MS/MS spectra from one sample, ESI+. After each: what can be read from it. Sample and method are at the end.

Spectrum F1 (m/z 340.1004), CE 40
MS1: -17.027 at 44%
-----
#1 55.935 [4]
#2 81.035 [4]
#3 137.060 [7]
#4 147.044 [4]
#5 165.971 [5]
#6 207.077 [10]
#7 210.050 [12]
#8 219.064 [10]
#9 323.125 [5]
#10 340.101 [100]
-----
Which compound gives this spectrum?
Fragments with one fitting formula: 81.035 C5H5O+. RT 300 s.

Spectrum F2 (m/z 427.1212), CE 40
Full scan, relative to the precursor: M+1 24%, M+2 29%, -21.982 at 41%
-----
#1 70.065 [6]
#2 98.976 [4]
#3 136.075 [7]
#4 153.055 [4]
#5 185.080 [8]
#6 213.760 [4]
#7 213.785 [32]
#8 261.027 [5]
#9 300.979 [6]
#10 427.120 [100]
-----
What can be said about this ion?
Fragments with one fitting formula: 70.065 C4H8N+. RT 300 s.

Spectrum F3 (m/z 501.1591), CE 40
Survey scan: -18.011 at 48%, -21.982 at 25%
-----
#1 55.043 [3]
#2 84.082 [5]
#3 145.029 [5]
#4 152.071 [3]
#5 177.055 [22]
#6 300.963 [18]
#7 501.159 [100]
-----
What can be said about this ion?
Precursor loses C12H20O10 to 177.055. Fragments with one fitting formula: 152.071 C8H10NO2+, 84.082 C5H10N+. RT 300 s.

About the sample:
Organism or sample type: Triticum aestivum
Acquired on: Thermo Q Exactive HF-X Orbitrap
Extract: 80% methanol
Strain: Zhengmai 7698
Material: grain
Method: positive polarity, C18
Run details: chromatography: Reversed phase; Thermo Hypersil GOLD C18 (100 x 2.1mm, 1.9um); cultivar: ZM7698
Title: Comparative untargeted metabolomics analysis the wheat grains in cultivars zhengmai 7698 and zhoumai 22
